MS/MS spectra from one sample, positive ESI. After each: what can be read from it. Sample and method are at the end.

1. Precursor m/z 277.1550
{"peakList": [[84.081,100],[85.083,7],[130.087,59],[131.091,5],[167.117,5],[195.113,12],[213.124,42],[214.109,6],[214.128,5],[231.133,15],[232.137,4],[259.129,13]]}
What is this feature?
Fragments with one fitting formula: 84.081 C5H10N+. Candidate ion formulas, none certain: C15H21N2O3+, score 0.11. RT 44 s.

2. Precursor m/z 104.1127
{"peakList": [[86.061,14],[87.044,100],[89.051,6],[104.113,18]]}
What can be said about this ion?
No annotation. RT 46 s.

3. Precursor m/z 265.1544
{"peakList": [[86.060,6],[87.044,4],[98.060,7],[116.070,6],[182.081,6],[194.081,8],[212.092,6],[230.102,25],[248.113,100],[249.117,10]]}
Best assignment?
Fragments with one fitting formula: 116.070 C5H10NO2+, 86.060 C4H8NO+. RT 47 s.

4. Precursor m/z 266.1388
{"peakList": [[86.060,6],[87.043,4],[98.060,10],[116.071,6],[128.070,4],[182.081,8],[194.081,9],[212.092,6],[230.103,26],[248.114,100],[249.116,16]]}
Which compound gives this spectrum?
Fragments with one fitting formula: 116.071 C5H10NO2+, 86.060 C4H8NO+. RT 48 s.

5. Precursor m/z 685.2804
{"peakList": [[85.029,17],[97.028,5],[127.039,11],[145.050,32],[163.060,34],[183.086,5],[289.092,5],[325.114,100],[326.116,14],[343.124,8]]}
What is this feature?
Best ion formula, uncertain: C32H45O16+. RT 49 s.
Fragment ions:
  343.124 = C12H23O11+
  325.114 = C12H21O10+
  289.092 = C12H17O8+
  183.086 = C6H15O6+
  163.060 = C6H11O5+
  145.050 = C6H9O4+
  127.039 = C6H7O3+
  97.028 = C5H5O2+
  85.029 = C4H5O2+

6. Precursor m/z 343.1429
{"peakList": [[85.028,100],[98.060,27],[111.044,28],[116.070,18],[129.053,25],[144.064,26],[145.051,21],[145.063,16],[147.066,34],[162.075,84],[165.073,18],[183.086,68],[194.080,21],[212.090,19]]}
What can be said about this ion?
Fragments with one fitting formula: 116.070 C5H10NO2+. RT 50 s.

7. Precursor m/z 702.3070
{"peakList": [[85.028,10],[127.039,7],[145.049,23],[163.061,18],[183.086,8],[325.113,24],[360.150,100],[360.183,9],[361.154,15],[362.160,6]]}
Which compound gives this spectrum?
Candidate ion formulas, none certain: C32H48NO16+, score 0.14. RT 50 s.

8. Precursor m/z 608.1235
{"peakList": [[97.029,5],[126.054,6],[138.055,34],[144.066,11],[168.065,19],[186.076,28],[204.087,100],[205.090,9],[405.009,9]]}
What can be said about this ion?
Best ion formula, uncertain: C18H32N3O16P2+. RT 51 s.
Fragment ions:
  204.087 = C8H14NO5+
  186.076 = C8H12NO4+
  168.065 = C8H10NO3+
  144.066 = C6H10NO3+
  138.055 = C7H8NO2+
  126.054 = C6H8NO2+
  97.029 = C5H5O2+

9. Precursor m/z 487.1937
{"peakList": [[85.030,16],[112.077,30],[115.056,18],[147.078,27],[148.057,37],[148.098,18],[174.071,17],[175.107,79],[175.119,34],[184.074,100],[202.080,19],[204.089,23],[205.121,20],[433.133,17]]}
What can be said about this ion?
Fragments with one fitting formula: 85.030 C4H5O2+. RT 53 s.

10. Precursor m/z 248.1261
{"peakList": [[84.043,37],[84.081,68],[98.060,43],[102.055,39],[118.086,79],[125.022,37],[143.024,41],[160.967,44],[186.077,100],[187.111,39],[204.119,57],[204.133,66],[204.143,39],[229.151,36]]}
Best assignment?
Neutral losses: CO2 to 204.133. Fragments with one fitting formula: 118.086 C5H12NO2+, 102.055 C4H8NO2+, 84.081 C5H10N+. Candidate ion formulas, none certain: C9H18N3O5+, score 0.09. RT 61 s.

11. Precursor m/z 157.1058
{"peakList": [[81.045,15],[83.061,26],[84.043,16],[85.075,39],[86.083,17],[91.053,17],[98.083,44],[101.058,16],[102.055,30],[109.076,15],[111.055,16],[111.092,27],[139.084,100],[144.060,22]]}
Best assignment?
Fragments with one fitting formula: 85.075 C4H9N2+. RT 71 s.

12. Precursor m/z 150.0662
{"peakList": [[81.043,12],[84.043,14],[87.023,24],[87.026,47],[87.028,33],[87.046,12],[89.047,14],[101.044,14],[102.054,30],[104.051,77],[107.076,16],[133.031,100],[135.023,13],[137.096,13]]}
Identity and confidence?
Fragments with one fitting formula: 87.046 C4H7O2+. RT 79 s.

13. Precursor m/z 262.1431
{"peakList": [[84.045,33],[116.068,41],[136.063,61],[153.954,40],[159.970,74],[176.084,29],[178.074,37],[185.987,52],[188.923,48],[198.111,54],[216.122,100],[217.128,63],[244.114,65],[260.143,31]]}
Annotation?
Fragments with one fitting formula: 84.045 C4H6NO+. RT 83 s.

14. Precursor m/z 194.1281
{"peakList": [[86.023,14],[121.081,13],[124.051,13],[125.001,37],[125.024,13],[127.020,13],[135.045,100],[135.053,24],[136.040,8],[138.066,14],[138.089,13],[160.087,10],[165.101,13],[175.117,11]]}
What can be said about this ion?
Neutral losses: C4H8 to 138.066, C3H9N to 135.053. RT 86 s.

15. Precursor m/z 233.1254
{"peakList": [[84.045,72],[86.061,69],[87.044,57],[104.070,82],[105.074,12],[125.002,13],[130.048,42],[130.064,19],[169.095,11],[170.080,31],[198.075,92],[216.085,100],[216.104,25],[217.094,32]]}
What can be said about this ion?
Fragments with one fitting formula: 104.070 C4H10NO2+, 87.044 C4H7O2+, 86.061 C4H8NO+. RT 87 s.

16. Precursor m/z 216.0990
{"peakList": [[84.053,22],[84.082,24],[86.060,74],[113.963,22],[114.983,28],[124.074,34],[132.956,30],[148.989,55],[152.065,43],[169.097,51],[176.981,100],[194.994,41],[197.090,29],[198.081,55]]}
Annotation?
Fragments with one fitting formula: 86.060 C4H8NO+, 84.082 C5H10N+. RT 91 s.

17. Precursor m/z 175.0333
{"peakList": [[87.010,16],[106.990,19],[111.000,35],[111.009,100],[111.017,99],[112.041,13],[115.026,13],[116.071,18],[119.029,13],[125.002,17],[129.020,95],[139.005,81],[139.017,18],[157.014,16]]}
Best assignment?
Neutral losses: CH2O2 + H2O to 111.017. Fragments with one fitting formula: 112.041 C5H6NO2+. RT 96 s.

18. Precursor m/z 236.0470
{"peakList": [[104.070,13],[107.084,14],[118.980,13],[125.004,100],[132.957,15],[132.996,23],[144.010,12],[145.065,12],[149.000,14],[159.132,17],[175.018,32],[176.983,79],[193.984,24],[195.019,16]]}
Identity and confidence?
No annotation. RT 119 s.

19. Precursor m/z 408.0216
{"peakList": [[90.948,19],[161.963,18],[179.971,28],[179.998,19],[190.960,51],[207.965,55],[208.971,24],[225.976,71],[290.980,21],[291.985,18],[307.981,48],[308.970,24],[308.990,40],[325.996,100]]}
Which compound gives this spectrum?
Candidate ion formulas, none certain: C12H14N3O9S2+, score 0.09. RT 124 s.

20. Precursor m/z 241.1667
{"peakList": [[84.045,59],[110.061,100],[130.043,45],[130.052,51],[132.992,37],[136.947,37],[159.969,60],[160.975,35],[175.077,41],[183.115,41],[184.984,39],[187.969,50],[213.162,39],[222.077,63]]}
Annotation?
Fragments with one fitting formula: 84.045 C4H6NO+. RT 173 s.

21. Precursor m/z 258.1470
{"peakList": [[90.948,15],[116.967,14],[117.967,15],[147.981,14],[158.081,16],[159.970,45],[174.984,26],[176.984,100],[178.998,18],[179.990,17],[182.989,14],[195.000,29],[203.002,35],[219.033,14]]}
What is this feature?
No confident match or formula. RT 202 s.

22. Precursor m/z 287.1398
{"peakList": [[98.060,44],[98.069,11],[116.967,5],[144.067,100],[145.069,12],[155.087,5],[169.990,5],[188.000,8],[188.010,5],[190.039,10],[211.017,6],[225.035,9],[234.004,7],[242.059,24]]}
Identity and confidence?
Ion C16H19N2O3+, likely [M+H]+ of C16H18N2O3; structure open. This scan alone may not settle the call. RT 249 s.
Fragment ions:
  155.087 = C12H11+ (loss of C4H8N2O3)
  144.067 = C6H10NO3+ (loss of C10H9N)
  98.060 = C5H8NO+ (loss of C11H11NO2)

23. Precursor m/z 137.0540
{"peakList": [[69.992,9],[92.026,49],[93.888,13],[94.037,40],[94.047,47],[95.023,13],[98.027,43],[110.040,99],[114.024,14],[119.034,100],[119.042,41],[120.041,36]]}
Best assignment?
Neutral losses: H2O to 119.042, HNCO to 94.047. RT 277 s.

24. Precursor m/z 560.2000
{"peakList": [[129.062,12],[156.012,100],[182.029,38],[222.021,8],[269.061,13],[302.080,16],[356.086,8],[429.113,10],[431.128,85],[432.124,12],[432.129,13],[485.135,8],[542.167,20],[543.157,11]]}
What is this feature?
Candidate ion formulas, none certain: C24H34NO14+, score 0.26. RT 287 s.

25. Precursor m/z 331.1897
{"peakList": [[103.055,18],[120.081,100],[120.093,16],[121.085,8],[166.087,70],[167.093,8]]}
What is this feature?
Candidate ion formulas, none certain: C15H27N2O6+, score 0.32. RT 295 s.

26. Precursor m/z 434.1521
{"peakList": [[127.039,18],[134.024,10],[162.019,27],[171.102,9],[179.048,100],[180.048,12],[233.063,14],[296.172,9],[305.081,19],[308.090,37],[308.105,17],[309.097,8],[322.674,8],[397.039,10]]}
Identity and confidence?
Candidate ion formulas, none certain: C18H28NO9S+, score 0.10. RT 332 s.

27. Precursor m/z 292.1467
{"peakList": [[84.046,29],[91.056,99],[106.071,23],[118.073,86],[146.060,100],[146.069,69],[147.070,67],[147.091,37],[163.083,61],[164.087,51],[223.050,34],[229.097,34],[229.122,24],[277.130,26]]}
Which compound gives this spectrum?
Fragments with one fitting formula: 84.046 C4H6NO+. RT 354 s.

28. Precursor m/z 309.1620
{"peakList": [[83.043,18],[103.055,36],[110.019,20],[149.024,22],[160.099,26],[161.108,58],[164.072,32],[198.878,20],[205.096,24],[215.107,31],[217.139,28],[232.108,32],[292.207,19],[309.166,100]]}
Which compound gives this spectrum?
Unassigned. RT 357 s.

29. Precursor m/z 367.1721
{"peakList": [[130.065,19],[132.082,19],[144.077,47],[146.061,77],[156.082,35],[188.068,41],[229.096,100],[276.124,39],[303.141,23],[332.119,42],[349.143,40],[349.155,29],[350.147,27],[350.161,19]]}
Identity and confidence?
No annotation. RT 364 s.
